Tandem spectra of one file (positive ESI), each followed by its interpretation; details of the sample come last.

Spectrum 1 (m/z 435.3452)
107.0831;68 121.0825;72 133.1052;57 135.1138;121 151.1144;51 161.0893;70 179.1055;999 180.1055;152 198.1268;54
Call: Ion C27H47O4+, likely [M+H]+ of C27H46O4; structure open. This scan alone may not settle the call. RT 1476 s.
Candidates for C27H46O4 [M+H]+, with the chance of each: 3-O-palmitoylloliolide, CCCCCCCCCCCCCCCC(=O)OC1CC(C)(C)C2=CC(=O)OC2(C)C1: 0.47; none of these: 0.53
Peak formulas, by exact mass: m/z 179.1055 C11H15O2+

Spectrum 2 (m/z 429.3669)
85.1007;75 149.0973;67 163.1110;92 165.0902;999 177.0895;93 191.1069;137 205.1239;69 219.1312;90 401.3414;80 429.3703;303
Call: Best ion formula, uncertain: C29H49O2+. This scan alone may not settle the call. RT 1535 s.
Candidates for C29H48O2 [M+H]+, with the chance of each: Cc1c(C)c2c(c(C)c1O)C=CC(C)(CCCC(C)CCCC(C)CCCC(C)C)O2: 0.20; C=C(C)C(CCC(C)CCCC(C)C)CCC1(C)CCc2c(C)c(O)c(C)c(C)c2O1: 0.03; none of these: 0.77
Peak formulas, by exact mass: m/z 85.1007 C6H13+; m/z 149.0973 C10H13O+; m/z 163.1110 C11H15O+; m/z 165.0902 C10H13O2+; m/z 177.0895 C11H13O2+; m/z 191.1069 C12H15O2+; m/z 205.1239 C13H17O2+; m/z 401.3414 C27H45O2+ (C2H4 lost); m/z 429.3703 C29H49O2+ (precursor)

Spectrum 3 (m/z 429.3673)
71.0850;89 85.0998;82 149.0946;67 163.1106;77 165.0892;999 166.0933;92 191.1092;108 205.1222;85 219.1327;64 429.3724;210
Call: Composition C29H49O2+; not identified further. This scan alone may not settle the call. RT 1536 s.
Candidates for C29H48O2 [M+H]+, with the chance of each: Cc1c(C)c2c(c(C)c1O)C=CC(C)(CCCC(C)CCCC(C)CCCC(C)C)O2: 0.22; C=C(C)C(CCC(C)CCCC(C)C)CCC1(C)CCc2c(C)c(O)c(C)c(C)c2O1: 0.03; none of these: 0.75
Peak formulas, by exact mass: m/z 71.0850 C5H11+; m/z 85.0998 C6H13+; m/z 149.0946 C10H13O+; m/z 163.1106 C11H15O+; m/z 165.0892 C10H13O2+; m/z 205.1222 C13H17O2+; m/z 429.3724 C29H49O2+ (precursor)

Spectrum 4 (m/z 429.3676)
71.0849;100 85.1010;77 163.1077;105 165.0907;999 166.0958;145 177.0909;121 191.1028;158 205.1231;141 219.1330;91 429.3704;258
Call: Best ion formula, uncertain: C29H49O2+. This scan alone may not settle the call. RT 1537 s.
Candidates for C29H48O2 [M+H]+, with the chance of each: Cc1c(C)c2c(c(C)c1O)C=CC(C)(CCCC(C)CCCC(C)CCCC(C)C)O2: 0.22; C=C(C)C(CCC(C)CCCC(C)C)CCC1(C)CCc2c(C)c(O)c(C)c(C)c2O1: 0.03; none of these: 0.75
Peak formulas, by exact mass: m/z 71.0849 C5H11+; m/z 85.1010 C6H13+; m/z 165.0907 C10H13O2+; m/z 177.0909 C11H13O2+; m/z 205.1231 C13H17O2+; m/z 429.3704 C29H49O2+ (precursor)

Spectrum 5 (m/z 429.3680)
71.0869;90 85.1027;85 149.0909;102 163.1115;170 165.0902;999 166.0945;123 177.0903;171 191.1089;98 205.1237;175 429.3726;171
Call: Best ion formula, uncertain: C29H49O2+. This scan alone may not settle the call. RT 1538 s.
Candidates for C29H48O2 [M+H]+, with the chance of each: Cc1c(C)c2c(c(C)c1O)C=CC(C)(CCCC(C)CCCC(C)CCCC(C)C)O2: 0.22; C=C(C)C(CCC(C)CCCC(C)C)CCC1(C)CCc2c(C)c(O)c(C)c(C)c2O1: 0.03; none of these: 0.75
Peak formulas, by exact mass: m/z 71.0869 C5H11+; m/z 85.1027 C6H13+; m/z 163.1115 C11H15O+; m/z 165.0902 C10H13O2+; m/z 177.0903 C11H13O2+; m/z 205.1237 C13H17O2+; m/z 429.3726 C29H49O2+ (precursor)

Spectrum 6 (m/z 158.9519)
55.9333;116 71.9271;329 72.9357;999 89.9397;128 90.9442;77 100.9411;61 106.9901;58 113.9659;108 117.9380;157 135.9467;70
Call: Likely inorganic or metal-containing ion. RT 1661 s.

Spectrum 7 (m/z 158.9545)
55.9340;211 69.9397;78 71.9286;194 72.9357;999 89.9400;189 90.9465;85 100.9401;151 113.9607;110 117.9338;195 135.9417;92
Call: Likely inorganic or metal-containing ion. RT 1662 s.

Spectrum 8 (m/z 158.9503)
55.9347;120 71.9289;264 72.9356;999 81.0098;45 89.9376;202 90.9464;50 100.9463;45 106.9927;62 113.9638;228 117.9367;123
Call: Likely inorganic or metal-containing ion. RT 1663 s.

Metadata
Sample origin: Eremophila fraseri
MS platform: micrOTOF-Q II
Phylogenetic clade: h11
Setting: eremean
Material: leaf extract
Data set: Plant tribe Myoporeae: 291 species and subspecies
